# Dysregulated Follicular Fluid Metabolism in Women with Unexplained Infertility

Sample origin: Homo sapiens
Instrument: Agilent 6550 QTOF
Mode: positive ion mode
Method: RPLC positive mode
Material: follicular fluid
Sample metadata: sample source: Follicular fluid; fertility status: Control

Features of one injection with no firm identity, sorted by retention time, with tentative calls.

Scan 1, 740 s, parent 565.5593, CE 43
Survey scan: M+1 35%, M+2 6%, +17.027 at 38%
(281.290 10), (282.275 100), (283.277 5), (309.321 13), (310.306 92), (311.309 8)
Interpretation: The ion is C36H73N2O2+. This scan alone may not settle the call. Much of the strong signal is not assigned to this ion.

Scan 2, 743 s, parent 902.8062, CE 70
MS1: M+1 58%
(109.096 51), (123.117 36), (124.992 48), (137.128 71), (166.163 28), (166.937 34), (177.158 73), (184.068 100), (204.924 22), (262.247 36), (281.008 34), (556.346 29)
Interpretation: Ion formula probably C57H108NO6+. This scan alone may not settle the call. Much of the strong signal is not assigned to this ion.

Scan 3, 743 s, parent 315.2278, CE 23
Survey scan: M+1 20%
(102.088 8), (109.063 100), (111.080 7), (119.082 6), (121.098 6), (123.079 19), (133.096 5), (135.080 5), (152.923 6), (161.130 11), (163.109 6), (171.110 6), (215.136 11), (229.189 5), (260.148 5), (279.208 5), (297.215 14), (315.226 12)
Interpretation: Tentatively progesterone, CC(=O)C1CCC2C3CCC4=CC(=O)CCC4(C)C3CCC12C or a related isomer (C21H30O2, [M+H]+). Likely class: Steroids and steroid derivatives. This scan alone may not settle the call. Confidence 0.64.
Chance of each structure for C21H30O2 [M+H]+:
  progesterone, CC(=O)C1CCC2C3CCC4=CC(=O)CCC4(C)C3CCC12C, p=0.43
  CC(=O)C1CCC2C1CCC1(C)C2CCC2=CC(=O)CCC21C, p=0.12
  C=C1CCC(O)CC1=CC=C1CCCC2(C)C(C(C)=O)CCC12, p=0.08
  CC(C)C12CCC3C(CCC4=CC(=O)CCC43C)C1CCC2=O, p=0.04
  CC(=O)C1CCC2C3CCC4=CCC(=O)CC4(C)C3CCC12C, p=0.03
  something else, p=0.30
Peak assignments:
  315.226 C21H31O2+ precursor
  279.208 C21H27+ (loss of 2 H2O)
  163.109 C11H15O+
  161.130 C12H17+
  135.080 C9H11O+
  123.079 C8H11O+
  111.080 C7H11O+
  109.063 C7H9O+

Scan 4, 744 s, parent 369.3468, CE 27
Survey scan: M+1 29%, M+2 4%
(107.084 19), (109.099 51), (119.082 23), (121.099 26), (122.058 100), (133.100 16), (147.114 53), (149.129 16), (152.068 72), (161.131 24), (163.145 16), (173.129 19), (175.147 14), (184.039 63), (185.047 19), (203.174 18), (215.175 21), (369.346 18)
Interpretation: The ion is C27H45+. This scan alone may not settle the call. Much of the strong signal is not assigned to this ion.

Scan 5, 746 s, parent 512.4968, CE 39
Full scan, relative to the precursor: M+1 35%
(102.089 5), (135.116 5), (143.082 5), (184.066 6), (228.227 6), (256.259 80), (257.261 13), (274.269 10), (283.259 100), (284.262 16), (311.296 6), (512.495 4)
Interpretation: Ion formula probably C32H66NO3+. This scan alone may not settle the call. Much of the strong signal is not assigned to this ion.

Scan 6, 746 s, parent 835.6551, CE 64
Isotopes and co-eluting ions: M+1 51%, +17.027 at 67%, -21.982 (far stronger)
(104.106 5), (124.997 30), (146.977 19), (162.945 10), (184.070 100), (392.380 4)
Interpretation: Ion formula probably C47H93N2NaO6P+. Another ion of the same compound would help confirm this.

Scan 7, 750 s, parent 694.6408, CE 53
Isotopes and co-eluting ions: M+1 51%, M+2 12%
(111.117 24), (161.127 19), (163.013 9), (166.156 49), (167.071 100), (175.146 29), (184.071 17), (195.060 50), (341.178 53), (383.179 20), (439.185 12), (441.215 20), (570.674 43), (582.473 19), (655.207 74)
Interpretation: Ion formula probably C47H84NO2+. This scan alone may not settle the call. Much of the strong signal is not assigned to this ion.

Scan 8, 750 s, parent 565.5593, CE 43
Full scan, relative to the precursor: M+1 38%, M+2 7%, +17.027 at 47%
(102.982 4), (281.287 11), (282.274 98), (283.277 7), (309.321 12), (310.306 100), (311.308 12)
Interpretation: The ion is C36H73N2O2+. This scan alone may not settle the call. Much of the strong signal is not assigned to this ion.

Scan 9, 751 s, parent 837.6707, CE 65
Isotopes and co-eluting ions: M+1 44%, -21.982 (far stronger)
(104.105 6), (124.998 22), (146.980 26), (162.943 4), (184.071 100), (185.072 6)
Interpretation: Ion formula probably C47H95N2NaO6P+. Another ion of the same compound would help confirm this.

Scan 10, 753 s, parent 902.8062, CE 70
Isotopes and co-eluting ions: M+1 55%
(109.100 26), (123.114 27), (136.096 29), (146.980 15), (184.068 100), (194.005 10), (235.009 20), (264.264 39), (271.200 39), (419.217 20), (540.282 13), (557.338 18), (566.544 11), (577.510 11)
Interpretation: Ion formula probably C57H108NO6+. This scan alone may not settle the call. Much of the strong signal is not assigned to this ion.

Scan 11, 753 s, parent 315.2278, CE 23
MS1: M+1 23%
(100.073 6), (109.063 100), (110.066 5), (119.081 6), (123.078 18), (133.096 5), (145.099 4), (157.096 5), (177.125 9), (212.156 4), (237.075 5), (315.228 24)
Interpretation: Tentatively progesterone, CC(=O)C1CCC2C3CCC4=CC(=O)CCC4(C)C3CCC12C or a related isomer (C21H30O2, [M+H]+). This scan alone may not settle the call. Confidence 0.67.
Chance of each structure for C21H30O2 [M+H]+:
  progesterone, CC(=O)C1CCC2C3CCC4=CC(=O)CCC4(C)C3CCC12C, p=0.47
  CC(=O)C1CCC2C1CCC1(C)C2CCC2=CC(=O)CCC21C, p=0.14
  C=C1CCC(O)CC1=CC=C1CCCC2(C)C(C(C)=O)CCC12, p=0.09
  CC(C)C12CCC3C(CCC4=CC(=O)CCC43C)C1CCC2=O, p=0.05
  CC(=O)C1CCC2C3CCC4=CCC(=O)CC4(C)C3CCC12C, p=0.03
  something else, p=0.22
Peak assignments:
  315.228 C21H31O2+ precursor
  177.125 C12H17O+
  109.063 C7H9O+

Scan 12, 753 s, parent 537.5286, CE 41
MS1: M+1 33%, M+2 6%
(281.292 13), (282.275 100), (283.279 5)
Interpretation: The ion is C34H69N2O2+. This scan alone may not settle the call. Much of the strong signal is not assigned to this ion.

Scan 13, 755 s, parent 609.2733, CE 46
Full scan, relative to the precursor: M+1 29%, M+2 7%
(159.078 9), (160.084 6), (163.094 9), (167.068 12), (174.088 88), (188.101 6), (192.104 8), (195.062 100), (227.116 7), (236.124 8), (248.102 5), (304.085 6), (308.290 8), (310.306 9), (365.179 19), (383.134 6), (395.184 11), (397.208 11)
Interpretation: The ion is C33H41N2O9+. Likely class: Corynanthean-type alkaloids. Confidence 1.00.
Peak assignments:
  397.208 C23H29N2O4+
  395.184 C24H27O5+
  365.179 C16H29O9+
  227.116 C14H15N2O+
  163.094 C7H15O4+

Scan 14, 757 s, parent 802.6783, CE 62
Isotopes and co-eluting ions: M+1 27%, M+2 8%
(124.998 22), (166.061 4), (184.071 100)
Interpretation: Ion formula probably C45H93N3O6P+. Another ion of the same compound would help confirm this. Confidence 0.56.
Peak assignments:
  184.071 C7H10N3O3+

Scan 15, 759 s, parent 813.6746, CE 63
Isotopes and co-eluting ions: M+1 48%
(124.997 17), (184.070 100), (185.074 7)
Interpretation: The ion is C47H94N2O6P+. This scan alone may not settle the call.

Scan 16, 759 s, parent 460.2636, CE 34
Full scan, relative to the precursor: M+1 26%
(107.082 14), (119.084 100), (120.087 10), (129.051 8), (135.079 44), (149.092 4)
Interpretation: Ion formula probably C26H38NO6+. This scan alone may not settle the call. Confidence 0.70.
Peak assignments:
  135.079 C9H11O+
  119.084 C9H11+

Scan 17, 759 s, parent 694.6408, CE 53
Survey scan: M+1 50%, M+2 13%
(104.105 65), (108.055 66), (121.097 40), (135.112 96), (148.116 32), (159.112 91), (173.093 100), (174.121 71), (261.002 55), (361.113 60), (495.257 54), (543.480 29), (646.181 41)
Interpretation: Ion formula probably C47H84NO2+. This scan alone may not settle the call. Much of the strong signal is not assigned to this ion.

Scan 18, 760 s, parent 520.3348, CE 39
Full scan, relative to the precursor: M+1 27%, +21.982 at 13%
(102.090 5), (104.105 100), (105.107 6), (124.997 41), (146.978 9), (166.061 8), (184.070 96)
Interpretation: The ion is C26H51NO7P+. This scan alone may not settle the call.

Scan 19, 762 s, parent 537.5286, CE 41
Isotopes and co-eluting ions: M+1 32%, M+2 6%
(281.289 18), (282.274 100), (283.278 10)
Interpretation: The ion is C34H69N2O2+. This scan alone may not settle the call. Much of the strong signal is not assigned to this ion.

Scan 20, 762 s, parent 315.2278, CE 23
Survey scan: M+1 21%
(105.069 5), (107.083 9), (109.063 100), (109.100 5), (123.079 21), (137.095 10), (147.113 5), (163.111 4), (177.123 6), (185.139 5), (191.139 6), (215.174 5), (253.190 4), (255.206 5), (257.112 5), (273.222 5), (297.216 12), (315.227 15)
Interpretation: The ion is C21H31O2+. This scan alone may not settle the call. Confidence 0.98.
Peak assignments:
  315.227 C21H31O2+ precursor
  163.111 C11H15O+
  137.095 C9H13O+
  123.079 C8H11O+
  109.100 C8H13+
  109.063 C7H9O+
  105.069 C8H9+

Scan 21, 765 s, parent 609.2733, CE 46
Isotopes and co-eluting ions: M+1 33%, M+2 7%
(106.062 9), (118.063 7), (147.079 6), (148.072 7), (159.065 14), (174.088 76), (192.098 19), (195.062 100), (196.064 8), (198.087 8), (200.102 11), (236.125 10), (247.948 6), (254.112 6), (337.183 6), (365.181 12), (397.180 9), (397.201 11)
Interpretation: The ion is C33H41N2O9+. Confidence 1.00.
Peak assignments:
  397.201 C27H27NO2+•
  397.180 C20H29O8+
  337.183 C15H29O8+
  236.125 C13H18NO3+
  147.079 C10H11O+

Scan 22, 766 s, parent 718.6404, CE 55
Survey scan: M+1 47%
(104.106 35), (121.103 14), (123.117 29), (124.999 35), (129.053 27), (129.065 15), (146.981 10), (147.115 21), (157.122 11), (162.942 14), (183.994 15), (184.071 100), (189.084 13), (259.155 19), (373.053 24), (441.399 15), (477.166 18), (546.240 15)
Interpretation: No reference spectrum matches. Formula: undetermined. Low-mass fragments fit 147.115 C11H15+, 129.065 C5H9N2O2+, 104.106 C5H14NO+.

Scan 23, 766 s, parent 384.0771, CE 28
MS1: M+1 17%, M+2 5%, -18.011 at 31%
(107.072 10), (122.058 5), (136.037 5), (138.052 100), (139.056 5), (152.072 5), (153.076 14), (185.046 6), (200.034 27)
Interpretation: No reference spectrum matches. Formula: undetermined.

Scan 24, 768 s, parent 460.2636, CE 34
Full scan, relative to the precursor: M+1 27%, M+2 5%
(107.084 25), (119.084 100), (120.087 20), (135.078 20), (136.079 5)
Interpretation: The ion is C26H38NO6+. This scan alone may not settle the call. Confidence 0.92.
Peak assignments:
  119.084 C9H11+
  107.084 C8H11+

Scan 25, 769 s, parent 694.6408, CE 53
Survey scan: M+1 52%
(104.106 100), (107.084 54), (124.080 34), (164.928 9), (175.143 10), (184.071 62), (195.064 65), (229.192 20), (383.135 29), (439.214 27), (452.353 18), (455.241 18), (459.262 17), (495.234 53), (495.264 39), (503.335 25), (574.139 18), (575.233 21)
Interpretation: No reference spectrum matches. Formula: undetermined. Low-mass fragments fit 107.084 C8H11+, 104.106 C5H14NO+.
